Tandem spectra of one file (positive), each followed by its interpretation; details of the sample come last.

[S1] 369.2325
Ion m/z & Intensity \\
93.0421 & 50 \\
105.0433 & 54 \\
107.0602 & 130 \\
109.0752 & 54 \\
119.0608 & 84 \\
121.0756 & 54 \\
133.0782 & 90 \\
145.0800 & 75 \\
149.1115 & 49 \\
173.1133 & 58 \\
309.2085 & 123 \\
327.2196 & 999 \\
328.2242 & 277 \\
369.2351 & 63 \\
Low-mass fragments fit 121.0756 C7H9N2+, 119.0608 C7H7N2+, 107.0602 C6H7N2+. Eluted at 6.3 min.

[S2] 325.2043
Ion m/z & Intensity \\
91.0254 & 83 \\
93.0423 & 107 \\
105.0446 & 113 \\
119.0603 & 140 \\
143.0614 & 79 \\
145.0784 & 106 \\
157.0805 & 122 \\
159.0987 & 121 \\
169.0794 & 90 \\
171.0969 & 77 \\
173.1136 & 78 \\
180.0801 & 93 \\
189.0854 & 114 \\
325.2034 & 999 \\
Low-mass fragments fit 119.0603 C7H7N2+, 105.0446 C6H5N2+. Eluted at 5.7 min.

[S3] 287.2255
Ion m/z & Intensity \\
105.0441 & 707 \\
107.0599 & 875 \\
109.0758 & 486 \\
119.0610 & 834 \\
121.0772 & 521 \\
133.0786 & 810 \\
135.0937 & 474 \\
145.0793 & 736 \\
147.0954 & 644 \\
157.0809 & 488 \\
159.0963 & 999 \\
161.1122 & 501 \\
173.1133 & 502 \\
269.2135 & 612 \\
Losses from the precursor: H2O to 269.2135. Eluted at 5.7 min.

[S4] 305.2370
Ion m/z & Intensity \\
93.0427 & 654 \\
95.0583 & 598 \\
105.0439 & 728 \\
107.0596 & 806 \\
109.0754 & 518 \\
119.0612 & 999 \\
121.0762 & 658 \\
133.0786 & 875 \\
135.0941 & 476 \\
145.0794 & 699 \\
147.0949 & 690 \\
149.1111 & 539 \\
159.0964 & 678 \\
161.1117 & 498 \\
Unassigned. Eluted at 5.8 min.

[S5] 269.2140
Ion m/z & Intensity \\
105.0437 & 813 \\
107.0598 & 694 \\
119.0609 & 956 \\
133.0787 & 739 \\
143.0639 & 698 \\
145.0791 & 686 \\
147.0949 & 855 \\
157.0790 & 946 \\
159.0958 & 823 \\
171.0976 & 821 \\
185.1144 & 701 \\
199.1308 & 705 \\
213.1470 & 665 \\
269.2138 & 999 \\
No confident match or formula. Eluted at 5.9 min.

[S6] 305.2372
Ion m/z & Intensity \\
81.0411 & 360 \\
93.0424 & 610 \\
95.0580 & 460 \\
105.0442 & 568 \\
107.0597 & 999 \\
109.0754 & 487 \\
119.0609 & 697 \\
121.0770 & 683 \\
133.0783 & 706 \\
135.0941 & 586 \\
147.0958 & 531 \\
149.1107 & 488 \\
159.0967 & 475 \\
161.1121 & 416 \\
Low-mass fragments fit 105.0442 C6H5N2+. Eluted at 6.0 min.

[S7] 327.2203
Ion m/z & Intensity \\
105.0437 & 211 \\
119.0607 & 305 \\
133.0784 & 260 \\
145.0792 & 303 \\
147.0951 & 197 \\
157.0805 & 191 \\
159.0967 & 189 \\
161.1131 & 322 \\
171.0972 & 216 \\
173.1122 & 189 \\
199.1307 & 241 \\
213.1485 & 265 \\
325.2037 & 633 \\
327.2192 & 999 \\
Low-mass fragments fit 119.0607 C7H7N2+. Eluted at 6.1 min.

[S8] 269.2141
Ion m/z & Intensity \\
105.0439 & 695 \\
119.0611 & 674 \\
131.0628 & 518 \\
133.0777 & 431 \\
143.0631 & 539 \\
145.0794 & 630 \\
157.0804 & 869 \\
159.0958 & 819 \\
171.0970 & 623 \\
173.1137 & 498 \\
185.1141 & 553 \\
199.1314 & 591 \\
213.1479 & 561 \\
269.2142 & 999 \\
Unassigned. Eluted at 6.3 min.

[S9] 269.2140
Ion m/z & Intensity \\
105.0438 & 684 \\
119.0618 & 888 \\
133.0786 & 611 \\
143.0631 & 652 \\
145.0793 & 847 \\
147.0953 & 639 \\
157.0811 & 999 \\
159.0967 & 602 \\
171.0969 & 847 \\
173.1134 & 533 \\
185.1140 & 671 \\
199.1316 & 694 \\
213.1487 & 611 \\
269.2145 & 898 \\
Unassigned. Eluted at 6.0 min.

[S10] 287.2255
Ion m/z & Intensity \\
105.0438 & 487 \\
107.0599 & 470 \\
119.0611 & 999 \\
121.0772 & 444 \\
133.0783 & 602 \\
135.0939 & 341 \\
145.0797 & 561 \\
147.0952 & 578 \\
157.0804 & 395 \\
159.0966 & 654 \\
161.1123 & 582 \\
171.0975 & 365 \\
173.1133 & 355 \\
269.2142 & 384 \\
Losses from the precursor: H2O to 269.2142. Eluted at 5.8 min.

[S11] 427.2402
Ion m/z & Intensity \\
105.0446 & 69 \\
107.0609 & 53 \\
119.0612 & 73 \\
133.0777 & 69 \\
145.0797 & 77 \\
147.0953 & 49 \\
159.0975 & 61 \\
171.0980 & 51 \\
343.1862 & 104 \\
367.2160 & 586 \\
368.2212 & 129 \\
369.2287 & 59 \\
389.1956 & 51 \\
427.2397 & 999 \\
Low-mass fragments fit 107.0609 C6H7N2+, 105.0446 C6H5N2+. Eluted at 6.1 min.

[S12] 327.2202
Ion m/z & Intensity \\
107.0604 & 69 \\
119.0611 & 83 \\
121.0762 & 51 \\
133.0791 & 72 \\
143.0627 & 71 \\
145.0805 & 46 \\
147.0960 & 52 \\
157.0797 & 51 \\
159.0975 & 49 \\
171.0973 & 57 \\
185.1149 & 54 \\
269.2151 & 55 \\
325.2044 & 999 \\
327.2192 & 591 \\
Low-mass fragments fit 121.0762 C7H9N2+, 107.0604 C6H7N2+. Eluted at 6.4 min.

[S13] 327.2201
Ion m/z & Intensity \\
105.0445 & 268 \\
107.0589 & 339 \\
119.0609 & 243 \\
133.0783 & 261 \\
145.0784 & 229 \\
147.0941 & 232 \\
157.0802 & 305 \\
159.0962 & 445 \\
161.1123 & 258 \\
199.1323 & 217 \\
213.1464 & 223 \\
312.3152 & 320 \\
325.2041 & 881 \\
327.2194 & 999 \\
Low-mass fragments fit 119.0609 C7H7N2+, 105.0445 C6H5N2+. Eluted at 5.8 min.

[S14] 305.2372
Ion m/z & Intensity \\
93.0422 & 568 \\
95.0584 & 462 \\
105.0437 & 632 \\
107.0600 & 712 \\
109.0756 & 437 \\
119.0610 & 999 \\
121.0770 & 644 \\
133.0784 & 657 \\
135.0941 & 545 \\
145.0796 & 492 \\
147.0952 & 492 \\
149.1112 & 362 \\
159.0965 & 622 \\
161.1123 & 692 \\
Unknown. Eluted at 6.1 min.

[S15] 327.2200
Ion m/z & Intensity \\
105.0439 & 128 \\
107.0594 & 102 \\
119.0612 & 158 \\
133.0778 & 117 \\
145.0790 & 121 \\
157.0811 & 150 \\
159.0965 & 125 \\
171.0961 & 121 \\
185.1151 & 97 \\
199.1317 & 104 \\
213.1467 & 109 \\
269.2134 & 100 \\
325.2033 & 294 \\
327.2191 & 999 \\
Not annotated. Eluted at 5.8 min.

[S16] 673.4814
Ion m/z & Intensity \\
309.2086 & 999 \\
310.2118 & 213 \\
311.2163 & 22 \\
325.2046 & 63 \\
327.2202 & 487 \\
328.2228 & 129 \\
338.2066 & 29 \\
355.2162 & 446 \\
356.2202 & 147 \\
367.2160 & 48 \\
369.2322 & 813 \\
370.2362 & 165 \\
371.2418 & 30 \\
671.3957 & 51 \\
Candidate ion formulas, none certain: C34H70N2NaO7S+, score 0.12. Eluted at 6.3 min.

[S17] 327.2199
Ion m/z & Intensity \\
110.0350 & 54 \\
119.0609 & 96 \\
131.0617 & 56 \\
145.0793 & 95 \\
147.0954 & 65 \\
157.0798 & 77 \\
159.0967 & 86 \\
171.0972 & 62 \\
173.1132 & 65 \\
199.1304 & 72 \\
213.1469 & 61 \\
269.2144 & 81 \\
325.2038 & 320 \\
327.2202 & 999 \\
Low-mass fragments fit 119.0609 C7H7N2+, 110.0350 C4H4N3O+. Eluted at 5.8 min.

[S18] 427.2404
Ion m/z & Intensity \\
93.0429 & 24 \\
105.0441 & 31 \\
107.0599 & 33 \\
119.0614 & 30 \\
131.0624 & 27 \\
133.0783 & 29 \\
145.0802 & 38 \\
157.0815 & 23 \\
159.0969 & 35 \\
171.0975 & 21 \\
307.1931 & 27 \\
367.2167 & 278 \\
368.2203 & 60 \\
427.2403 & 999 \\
Low-mass fragments fit 107.0599 C6H7N2+, 105.0441 C6H5N2+. Eluted at 6.0 min.

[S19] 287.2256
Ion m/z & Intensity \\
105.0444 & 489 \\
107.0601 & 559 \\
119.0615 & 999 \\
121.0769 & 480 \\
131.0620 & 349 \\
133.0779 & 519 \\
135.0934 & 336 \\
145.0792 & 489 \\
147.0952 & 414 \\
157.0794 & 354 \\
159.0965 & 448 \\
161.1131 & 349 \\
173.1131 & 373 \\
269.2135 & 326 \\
Losses from the precursor: H2O to 269.2135. Eluted at 6.3 min.

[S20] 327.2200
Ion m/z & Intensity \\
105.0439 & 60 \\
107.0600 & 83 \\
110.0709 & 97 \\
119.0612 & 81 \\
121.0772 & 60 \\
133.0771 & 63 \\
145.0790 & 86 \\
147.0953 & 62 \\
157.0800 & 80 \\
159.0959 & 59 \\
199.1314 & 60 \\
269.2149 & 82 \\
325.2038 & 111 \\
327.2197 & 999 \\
Low-mass fragments fit 110.0709 C5H8N3+, 107.0600 C6H7N2+. Possible markers: 110.0709 (histidine immonium). Eluted at 5.9 min.

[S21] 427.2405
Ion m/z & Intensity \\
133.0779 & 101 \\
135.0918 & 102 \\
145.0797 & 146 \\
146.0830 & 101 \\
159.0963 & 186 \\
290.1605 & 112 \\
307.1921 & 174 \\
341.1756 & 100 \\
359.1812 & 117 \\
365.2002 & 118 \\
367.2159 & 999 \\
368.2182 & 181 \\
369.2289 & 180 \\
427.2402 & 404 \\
Low-mass fragments fit 135.0918 C8H11N2+. Eluted at 5.7 min.

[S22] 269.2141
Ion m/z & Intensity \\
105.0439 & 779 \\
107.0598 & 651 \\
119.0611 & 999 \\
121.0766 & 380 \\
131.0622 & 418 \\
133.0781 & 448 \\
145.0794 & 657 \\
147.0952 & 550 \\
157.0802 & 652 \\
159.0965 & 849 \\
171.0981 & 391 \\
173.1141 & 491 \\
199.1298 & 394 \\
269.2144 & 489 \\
No annotation. Eluted at 6.3 min.

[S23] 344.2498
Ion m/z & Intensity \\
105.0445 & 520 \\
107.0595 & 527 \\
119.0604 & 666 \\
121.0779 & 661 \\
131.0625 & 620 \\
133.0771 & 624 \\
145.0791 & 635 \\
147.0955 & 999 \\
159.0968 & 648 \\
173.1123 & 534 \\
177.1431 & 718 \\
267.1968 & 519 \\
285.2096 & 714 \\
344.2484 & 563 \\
Low-mass fragments fit 119.0604 C7H7N2+, 105.0445 C6H5N2+. Eluted at 5.7 min.

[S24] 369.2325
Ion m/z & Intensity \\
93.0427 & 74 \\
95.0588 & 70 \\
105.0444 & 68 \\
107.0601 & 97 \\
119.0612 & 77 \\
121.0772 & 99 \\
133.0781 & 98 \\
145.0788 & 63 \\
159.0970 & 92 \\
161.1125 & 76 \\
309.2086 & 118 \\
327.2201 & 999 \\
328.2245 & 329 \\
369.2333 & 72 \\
Low-mass fragments fit 107.0601 C6H7N2+, 105.0444 C6H5N2+. Eluted at 6.2 min.

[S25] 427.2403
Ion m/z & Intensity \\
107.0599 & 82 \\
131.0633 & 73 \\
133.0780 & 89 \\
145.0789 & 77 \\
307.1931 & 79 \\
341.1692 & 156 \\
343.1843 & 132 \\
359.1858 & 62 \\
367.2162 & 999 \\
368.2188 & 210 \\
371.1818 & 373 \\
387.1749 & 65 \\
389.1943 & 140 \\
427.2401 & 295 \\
Low-mass fragments fit 107.0599 C6H7N2+. Eluted at 5.8 min.

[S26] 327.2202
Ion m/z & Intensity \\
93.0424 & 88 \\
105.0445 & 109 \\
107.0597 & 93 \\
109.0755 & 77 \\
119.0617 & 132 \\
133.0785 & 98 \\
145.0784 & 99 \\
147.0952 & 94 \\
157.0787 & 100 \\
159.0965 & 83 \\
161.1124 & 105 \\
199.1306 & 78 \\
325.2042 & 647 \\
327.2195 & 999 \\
Low-mass fragments fit 109.0755 C6H9N2+, 105.0445 C6H5N2+. Eluted at 5.7 min.

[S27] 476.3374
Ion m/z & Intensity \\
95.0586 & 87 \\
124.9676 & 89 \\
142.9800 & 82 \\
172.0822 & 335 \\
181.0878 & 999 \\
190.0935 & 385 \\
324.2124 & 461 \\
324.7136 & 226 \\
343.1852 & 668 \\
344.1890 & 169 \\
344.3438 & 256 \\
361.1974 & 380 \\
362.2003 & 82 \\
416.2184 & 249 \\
No confident match or formula. Eluted at 6.2 min.

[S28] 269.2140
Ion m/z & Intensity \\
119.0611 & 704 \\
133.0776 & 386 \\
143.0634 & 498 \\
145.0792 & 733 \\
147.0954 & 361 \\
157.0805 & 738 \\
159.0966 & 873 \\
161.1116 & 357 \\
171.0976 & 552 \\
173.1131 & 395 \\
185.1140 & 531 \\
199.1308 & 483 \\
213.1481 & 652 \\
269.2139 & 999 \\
Unknown. Eluted at 6.1 min.

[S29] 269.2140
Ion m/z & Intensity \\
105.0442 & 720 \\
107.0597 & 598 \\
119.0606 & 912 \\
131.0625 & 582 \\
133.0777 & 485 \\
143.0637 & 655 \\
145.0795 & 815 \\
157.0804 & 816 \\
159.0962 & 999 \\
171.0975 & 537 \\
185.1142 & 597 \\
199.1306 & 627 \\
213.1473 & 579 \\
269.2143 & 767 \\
No confident match or formula. Eluted at 6.2 min.

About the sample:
Organism or sample type: Sarcophyton glaucum
Acquired on: maXis
Preparation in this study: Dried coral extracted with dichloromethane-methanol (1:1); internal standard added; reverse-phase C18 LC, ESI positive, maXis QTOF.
This injection: extract: dichloromethane-methanol (1:1); method: C18 reverse phase, ESI positive, maXis; material: soft coral tissue, dried; genotype: clade D; latitude and longitude as deposited: 7.18 N, 134.36 E
Project: Sarcophyton coral samples from Palau
